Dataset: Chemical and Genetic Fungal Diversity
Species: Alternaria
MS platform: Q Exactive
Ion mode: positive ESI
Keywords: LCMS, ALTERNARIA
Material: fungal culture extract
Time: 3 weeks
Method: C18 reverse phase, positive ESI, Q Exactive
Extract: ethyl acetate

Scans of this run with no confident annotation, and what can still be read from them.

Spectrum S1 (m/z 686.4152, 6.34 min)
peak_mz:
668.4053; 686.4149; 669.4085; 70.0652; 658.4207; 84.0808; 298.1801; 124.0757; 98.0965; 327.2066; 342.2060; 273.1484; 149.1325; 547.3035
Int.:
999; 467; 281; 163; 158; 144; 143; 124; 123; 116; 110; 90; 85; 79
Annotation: Neutral losses: H2O to 668.4053, CO to 658.4207. Low-mass fragments fit 149.1325 C11H17+, 124.0757 C7H10NO+, 98.0965 C6H12N+, 84.0808 C5H10N+, 70.0652 C4H8N+. Commonly read as 70.0652 (proline immonium), though other structures fit. Candidate ion formulas, none certain: C41H56N3O6+ (score 0.20, explains 92%).

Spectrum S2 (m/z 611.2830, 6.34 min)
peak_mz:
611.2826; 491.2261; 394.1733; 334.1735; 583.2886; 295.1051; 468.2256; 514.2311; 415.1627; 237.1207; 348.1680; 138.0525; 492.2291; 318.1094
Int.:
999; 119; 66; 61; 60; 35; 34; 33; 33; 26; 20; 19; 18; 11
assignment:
C33H40N4NaO6+ precursor; C25H32N4NaO5+; C20H25N3NaO4+; C15H25N3NaO4+; C32H40N4NaO5+; C15H16N2NaO3+; C27H31N3NaO3+; C28H33N3NaO5+; -; C10H18N2NaO3+; C19H23N3NaO2+; C5H9NNaO2+; -; -
Annotation: Ion formula probably C33H40N4NaO6+. (p = 0.58).
Candidates for C33H40N4O6 [M+Na]+, with the chance of each: CC(C)C1NC(=O)C2CCCN2C(=O)C(Cc2ccccc2)NC(=O)C(Cc2ccccc2)OC(=O)C2CCCN2C1=O (in silico) 13% | none of these 87%

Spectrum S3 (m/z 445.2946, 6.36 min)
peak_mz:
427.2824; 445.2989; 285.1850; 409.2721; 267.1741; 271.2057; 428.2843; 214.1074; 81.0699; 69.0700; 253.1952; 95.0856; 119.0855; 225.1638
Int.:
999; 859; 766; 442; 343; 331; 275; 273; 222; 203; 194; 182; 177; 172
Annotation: Low-mass fragments fit 119.0855 C9H11+, 95.0856 C7H11+, 81.0699 C6H9+, 69.0700 C5H9+.

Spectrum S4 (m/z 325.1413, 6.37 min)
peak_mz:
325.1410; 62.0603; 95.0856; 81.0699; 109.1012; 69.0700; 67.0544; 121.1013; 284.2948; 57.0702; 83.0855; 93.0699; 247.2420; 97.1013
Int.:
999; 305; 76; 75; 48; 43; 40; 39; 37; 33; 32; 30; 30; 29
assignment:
C18H22NaO4+ precursor; -; C7H11+; C6H9+; C8H13+; C5H9+; C5H7+; -; -; C4H9+; C6H11+; C7H9+; -; C7H13+
Annotation: C18H22NaO4+; most likely C18H22O4 as [M+Na]+. No structure assigned. Another ion of the same compound would help confirm this. (p = 0.86)

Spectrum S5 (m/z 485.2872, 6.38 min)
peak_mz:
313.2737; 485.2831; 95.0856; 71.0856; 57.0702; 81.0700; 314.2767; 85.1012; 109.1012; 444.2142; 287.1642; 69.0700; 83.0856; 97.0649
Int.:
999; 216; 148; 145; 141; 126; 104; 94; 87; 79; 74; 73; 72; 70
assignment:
C19H37O3+; C22H46O9P+ precursor; C7H11+; C5H11+; C4H9+; C6H9+; -; C6H13+; C8H13+; -; -; C5H9+; C6H11+; C6H9O+
Annotation: Probably LPG 16:0, C22H45O9P, as [M+H]+. (p = 0.80)

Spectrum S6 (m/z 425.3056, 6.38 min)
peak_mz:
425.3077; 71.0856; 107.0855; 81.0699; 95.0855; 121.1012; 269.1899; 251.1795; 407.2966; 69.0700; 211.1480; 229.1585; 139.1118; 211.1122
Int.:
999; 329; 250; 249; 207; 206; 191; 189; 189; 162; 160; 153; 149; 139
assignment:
C28H41O3+ precursor; C5H11+; C8H11+; C6H9+; C7H11+; -; C19H25O+; C19H23+; -; C5H9+; C16H19+; C16H21O+; C9H15O+; C15H15O+
Annotation: Ion formula probably C28H41O3+. This scan alone may not settle the call. (p = 0.81)

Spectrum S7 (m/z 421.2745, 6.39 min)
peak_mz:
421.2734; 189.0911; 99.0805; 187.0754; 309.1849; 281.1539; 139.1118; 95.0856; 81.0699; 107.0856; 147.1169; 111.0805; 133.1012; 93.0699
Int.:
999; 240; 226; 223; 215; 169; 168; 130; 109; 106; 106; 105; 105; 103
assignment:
C28H37O3+ precursor; C12H13O2+; C6H11O+; C12H11O2+; C21H25O2+; C19H21O2+; C9H15O+; C7H11+; C6H9+; C8H11+; -; C7H11O+; -; C7H9+
Annotation: Ion formula C28H37O3+; adduct and structure open. This scan alone may not settle the call. (p = 0.94)

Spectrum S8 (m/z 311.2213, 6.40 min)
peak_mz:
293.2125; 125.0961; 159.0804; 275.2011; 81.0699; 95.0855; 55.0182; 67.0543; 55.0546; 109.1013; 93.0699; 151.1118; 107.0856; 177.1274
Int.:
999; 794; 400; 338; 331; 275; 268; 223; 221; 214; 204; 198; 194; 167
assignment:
-; C8H13O+; C11H11O+; C18H27O2+; C6H9+; C7H11+; C3H3O+; C5H7+; C4H7+; C8H13+; C7H9+; C10H15O+; C8H11+; C12H17O+
Annotation: Ion formula C18H31O4+; adduct and structure open. (p = 1.00)

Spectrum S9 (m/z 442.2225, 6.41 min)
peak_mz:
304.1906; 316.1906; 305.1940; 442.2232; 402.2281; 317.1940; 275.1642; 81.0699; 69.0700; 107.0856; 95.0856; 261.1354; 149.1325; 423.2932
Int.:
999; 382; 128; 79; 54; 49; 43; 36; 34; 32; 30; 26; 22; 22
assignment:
C18H26NO3+; C19H26NO3+; -; C25H32NO6+ precursor; -; -; C17H23O3+; -; -; -; -; -; -; -
Annotation: Ion formula probably C25H32NO6+. (p = 0.65)

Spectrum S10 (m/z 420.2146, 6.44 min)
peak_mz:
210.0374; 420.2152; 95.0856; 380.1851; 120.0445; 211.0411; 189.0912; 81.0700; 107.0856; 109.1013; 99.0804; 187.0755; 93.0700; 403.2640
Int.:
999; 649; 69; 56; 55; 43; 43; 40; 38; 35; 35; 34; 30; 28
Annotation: Ion formula probably C24H31NNaO4+. Possibly formed in the source. Much of the strong signal is not assigned to this ion.

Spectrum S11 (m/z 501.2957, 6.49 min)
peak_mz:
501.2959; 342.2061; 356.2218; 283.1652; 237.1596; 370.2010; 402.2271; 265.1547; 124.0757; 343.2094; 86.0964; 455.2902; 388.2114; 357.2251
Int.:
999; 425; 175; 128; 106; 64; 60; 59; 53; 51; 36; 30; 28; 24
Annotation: Ion formula C24H47NaO7P+; adduct and structure open. Another ion of the same compound would help confirm this.

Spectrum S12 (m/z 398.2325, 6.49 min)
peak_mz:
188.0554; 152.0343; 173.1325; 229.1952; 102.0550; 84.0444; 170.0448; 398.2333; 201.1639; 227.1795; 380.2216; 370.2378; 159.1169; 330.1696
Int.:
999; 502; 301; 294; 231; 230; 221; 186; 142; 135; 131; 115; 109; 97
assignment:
-; C7H6NO3+; C13H17+; C17H25+; C4H8NO2+; C4H6NO+; C7H8NO4+; C24H32NO4+ precursor; C15H21+; C17H23+; C24H30NO3+; C23H32NO3+; C12H15+; C19H24NO4+
Annotation: C24H32NO4+; most likely C24H31NO4 as [M+H]+. No structure assigned. Class: Pyrrolines. (p = 0.94).
Candidates for C24H31NO4 [M+H]+, with the chance of each: Altercrasin E, CC=CC1C=C2C=CC3CC(C)CCC3C2(C)C(=O)C12C(=O)NC(C(C)O)C2=O 15% | CC=CC=CC1C=CC2CC(C)C=CC2C1(C)C(O)=C1C(=O)NC(C(C)O)C1=O (in silico) 10% | none of these 75%

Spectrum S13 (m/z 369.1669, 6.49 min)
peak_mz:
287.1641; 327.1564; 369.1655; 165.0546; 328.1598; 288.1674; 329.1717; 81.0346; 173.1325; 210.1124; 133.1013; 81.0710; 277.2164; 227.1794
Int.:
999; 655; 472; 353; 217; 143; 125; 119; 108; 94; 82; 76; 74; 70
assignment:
C18H23O3+; C18H24NaO4+; C20H26NaO5+ precursor; C9H9O3+; -; -; -; -; C13H17+; -; -; -; -; C17H23+
Annotation: Ion formula probably C20H26NaO5+. This scan alone may not settle the call. (p = 0.79)

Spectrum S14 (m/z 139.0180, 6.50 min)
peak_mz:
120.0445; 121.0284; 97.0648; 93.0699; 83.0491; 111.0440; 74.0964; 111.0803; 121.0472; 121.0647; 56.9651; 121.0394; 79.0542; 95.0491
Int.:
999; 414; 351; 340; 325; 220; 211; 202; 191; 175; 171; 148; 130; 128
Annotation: Reads as calcium adduct ion (CaC4H7N2O+). This scan alone may not settle the call. (p = 0.77)

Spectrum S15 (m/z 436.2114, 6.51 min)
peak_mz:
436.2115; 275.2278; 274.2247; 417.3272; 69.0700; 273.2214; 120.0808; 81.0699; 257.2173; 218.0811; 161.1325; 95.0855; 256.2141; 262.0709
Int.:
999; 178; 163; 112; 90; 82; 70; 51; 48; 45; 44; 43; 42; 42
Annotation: Low-mass fragments fit 161.1325 C12H17+, 120.0808 C8H10N+, 95.0855 C7H11+, 81.0699 C6H9+, 69.0700 C5H9+. Commonly read as 120.0808 (phenylalanine immonium), though other structures fit.
